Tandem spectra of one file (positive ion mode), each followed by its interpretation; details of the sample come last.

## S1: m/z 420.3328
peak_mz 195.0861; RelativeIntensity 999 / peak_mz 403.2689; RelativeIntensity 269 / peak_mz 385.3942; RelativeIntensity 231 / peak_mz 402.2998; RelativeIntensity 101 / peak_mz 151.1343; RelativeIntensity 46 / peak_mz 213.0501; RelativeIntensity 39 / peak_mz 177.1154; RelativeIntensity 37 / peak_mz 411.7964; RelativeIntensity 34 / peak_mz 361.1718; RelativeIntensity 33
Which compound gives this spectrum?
Candidate ion formulas, none certain: C22H46NO6+ (39% of fragment height). RT = 292 s

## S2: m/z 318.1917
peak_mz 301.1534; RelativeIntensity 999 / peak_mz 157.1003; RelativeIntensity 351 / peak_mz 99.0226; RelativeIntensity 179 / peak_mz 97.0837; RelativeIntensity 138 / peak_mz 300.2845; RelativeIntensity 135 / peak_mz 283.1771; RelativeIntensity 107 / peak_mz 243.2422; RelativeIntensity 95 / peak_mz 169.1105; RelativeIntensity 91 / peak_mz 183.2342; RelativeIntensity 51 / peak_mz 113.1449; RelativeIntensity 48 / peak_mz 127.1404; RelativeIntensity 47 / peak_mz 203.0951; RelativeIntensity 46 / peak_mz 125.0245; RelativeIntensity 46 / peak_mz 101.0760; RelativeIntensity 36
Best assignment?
Ion formula C15H28NO6+; adduct and structure open. A better scan would help confirm this. RT = 409 s

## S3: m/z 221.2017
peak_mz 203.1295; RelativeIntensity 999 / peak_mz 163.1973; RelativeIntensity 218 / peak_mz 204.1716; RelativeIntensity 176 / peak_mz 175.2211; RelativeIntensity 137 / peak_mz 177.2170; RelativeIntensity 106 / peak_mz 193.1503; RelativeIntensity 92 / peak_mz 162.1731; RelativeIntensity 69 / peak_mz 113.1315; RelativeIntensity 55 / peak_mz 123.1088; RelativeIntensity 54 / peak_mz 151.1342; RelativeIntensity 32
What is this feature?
Fragments with one fitting formula: 113.1315 C8H17+. RT = 954 s

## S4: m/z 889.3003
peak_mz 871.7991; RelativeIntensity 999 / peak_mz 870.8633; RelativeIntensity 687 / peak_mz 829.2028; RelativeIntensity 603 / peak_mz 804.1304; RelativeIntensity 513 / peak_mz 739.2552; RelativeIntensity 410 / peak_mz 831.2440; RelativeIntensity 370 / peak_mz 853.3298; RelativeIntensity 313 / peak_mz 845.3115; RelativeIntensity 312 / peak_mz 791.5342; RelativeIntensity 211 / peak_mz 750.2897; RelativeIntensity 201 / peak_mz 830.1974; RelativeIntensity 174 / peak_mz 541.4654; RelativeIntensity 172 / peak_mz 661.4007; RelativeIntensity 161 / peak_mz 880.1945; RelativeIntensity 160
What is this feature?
Neutral losses: HCl to 853.3298, CO2 to 845.3115. RT = 1270 s

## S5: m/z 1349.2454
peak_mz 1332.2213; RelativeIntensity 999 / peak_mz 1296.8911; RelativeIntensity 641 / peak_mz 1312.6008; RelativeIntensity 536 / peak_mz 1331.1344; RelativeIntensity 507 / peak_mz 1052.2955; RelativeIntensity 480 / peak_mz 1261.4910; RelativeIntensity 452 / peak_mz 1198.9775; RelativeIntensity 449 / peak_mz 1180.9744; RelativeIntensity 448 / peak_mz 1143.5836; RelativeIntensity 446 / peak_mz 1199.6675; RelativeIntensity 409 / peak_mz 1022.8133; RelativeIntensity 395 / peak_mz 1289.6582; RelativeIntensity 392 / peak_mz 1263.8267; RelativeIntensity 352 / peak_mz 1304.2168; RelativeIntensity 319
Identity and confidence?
Neutral losses: NH3 to 1332.2213, CH3NO to 1304.2168. RT = 1465 s

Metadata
Instrument: LTQ Velos ETD
Run type: blank
Method: lipidomics LC-MS/MS positive mode
Data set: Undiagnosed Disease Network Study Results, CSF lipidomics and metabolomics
